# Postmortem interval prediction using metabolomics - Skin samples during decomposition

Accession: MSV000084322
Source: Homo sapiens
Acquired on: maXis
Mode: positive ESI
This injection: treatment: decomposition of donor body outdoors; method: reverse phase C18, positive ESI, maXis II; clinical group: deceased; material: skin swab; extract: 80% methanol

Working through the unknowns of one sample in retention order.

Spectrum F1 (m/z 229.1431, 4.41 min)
109.0671 ... 44; 129.0651 ... 51; 149.0656 ... 153; 151.1178 ... 49; 173.1191 ... 110 C9H17O3+ (loss of C3H4O); 175.1069 ... 63; 193.1183 ... 214; 210.1529 ... 47; 211.1348 ... 999 C12H19O3+ (loss of H2O); 212.1012 ... 77; 212.1254 ... 54; 213.1416 ... 305; 214.1528 ... 49; 229.1418 ... 147 precursor
ID: Best ion formula, uncertain: C12H21O4+. Estimated probability 0.55.

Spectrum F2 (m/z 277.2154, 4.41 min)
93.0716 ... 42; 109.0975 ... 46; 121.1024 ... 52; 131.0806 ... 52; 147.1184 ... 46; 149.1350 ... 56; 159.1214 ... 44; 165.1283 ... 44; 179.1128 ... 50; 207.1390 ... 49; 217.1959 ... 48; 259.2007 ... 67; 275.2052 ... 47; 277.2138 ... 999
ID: Best ion formula, uncertain: C18H29O2+.

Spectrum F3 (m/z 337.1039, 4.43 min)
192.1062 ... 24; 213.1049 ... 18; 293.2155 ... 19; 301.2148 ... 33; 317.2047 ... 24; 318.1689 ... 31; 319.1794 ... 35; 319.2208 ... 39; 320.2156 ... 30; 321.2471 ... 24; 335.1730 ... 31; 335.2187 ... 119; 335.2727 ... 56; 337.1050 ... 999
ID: Best ion formula, uncertain: C18H18NaO5+. Another ion of the same compound would help confirm this.

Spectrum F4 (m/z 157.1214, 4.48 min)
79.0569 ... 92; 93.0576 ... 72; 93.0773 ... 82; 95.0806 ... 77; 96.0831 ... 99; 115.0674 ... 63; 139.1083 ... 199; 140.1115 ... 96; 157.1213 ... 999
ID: Best ion formula, uncertain: C9H17O2+.

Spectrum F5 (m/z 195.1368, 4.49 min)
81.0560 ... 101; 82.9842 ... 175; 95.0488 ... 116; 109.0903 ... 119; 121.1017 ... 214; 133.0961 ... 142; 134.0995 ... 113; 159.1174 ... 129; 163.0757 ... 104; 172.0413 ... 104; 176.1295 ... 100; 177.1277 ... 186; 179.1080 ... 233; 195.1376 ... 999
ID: Composition C12H19O2+; not identified further.

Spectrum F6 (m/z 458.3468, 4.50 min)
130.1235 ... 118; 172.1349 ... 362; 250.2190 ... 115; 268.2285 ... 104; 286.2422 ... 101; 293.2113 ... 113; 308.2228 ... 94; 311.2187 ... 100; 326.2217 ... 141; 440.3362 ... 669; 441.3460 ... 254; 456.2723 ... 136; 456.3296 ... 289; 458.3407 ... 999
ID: Neutral losses: H2O to 440.3362. Formula candidates: C25H48NO6+, score 0.88. If right, neutral C25H47NO6, [M+H]+. Under C25H48NO6+: peaks explained: 440.3362 C25H46NO5+, 311.2187 C18H31O4+, 268.2285 C16H30NO2+, 250.2190 C16H28NO+, 172.1349 C9H18NO2+, 130.1235 C7H16NO+. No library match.

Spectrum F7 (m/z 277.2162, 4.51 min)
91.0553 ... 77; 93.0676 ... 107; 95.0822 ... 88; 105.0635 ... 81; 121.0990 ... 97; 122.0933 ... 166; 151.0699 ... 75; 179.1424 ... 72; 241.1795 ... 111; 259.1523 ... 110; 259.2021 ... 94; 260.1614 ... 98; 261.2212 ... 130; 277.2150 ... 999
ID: Best ion formula, uncertain: C18H29O2+.

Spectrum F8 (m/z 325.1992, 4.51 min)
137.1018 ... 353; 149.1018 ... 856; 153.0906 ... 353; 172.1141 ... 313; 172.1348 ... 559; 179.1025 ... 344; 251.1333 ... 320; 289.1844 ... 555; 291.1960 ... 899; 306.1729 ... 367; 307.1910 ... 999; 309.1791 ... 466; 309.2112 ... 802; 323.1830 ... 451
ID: Composition C18H29O5+; not identified further. A better scan would help confirm this. Much of the strong signal is not assigned to this ion.

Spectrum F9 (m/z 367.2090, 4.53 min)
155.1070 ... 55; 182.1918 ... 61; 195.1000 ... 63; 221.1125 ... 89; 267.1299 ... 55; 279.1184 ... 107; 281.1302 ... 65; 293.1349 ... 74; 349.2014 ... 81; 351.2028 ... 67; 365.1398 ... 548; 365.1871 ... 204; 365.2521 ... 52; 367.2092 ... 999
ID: Neutral losses: H2O to 349.2014. No formula scored well. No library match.

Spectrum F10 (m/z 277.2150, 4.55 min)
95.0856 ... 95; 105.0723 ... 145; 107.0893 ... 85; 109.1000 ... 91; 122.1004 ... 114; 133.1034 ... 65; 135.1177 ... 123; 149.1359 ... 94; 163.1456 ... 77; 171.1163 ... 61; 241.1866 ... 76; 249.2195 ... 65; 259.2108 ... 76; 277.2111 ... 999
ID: Neutral losses: CO to 249.2195. By mass alone: 135.1177 C10H15+. No formula scored well. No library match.

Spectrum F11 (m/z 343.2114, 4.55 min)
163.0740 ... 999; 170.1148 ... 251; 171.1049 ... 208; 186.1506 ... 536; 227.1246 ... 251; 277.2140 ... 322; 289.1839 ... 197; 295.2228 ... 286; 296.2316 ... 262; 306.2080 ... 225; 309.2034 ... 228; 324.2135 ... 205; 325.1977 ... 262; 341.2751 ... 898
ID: Best ion formula, uncertain: C18H31O6+. A better scan would help confirm this.

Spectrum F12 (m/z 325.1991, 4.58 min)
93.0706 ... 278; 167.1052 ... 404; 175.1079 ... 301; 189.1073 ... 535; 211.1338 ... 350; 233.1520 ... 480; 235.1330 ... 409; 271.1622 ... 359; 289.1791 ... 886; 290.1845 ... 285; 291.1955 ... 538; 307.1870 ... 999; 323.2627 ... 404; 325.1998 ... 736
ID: Composition C18H29O5+; not identified further. A better scan would help confirm this.

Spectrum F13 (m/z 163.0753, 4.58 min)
93.0688 ... 115 C7H9+ (loss of C3H2O2); 104.9694 ... 67; 105.0331 ... 506 C7H5O+ (loss of C3H6O); 106.0384 ... 95; 107.0865 ... 106 C8H11+ (loss of C2O2); 124.0957 ... 73; 135.1207 ... 36; 145.0981 ... 52; 163.0755 ... 999 precursor
ID: Likely formula C10H10O2 ([M+H]+, ion C10H11O2+). Estimated probability 0.82.
Structure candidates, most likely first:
Allyl benzoate, C=CCOC(=O)c1ccccc1 as [M+H]+ (0.29)
Benzoylacetone, CC(=O)CC(=O)c1ccccc1 as [M+H]+ (0.19)
cyclopropyl benzoate, O=C(OC1CC1)c1ccccc1 as [M+H]+ (0.04)
3-hydroxypropyl benzoate, O=C(OCCCO)c1ccccc1 as [M+H-H2O]+ (0.04)
none of these (0.44)

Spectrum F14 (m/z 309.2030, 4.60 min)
121.0665 ... 126 C8H9O+; 165.0877 ... 165; 189.1104 ... 280 C9H17O4+; 193.1168 ... 153; 234.1451 ... 124; 263.1982 ... 127 C17H27O2+ (loss of CH2O2); 273.1828 ... 325 C18H25O2+ (loss of 2 H2O); 275.1984 ... 317; 289.1783 ... 371; 291.1953 ... 999 C18H27O3+ (loss of H2O); 292.2022 ... 351; 293.1812 ... 134; 293.2094 ... 421; 307.1766 ... 304
ID: Best ion formula, uncertain: C18H29O4+. A better scan would help confirm this. Estimated probability 0.84.

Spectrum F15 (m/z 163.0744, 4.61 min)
105.0348 ... 466 C7H5O+ (loss of C3H6O); 121.0164 ... 39; 135.1192 ... 42; 145.1153 ... 22; 163.0756 ... 999 precursor
ID: Likely formula C10H10O2 ([M+H]+, ion C10H11O2+). Estimated probability 0.79.
Structure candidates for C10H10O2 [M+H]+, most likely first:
Allyl benzoate, C=CCOC(=O)c1ccccc1 (0.13)
Benzoylacetone, CC(=O)CC(=O)c1ccccc1 (0.09)
cyclopropyl benzoate, O=C(OC1CC1)c1ccccc1 (0.04)
none of these (0.74)
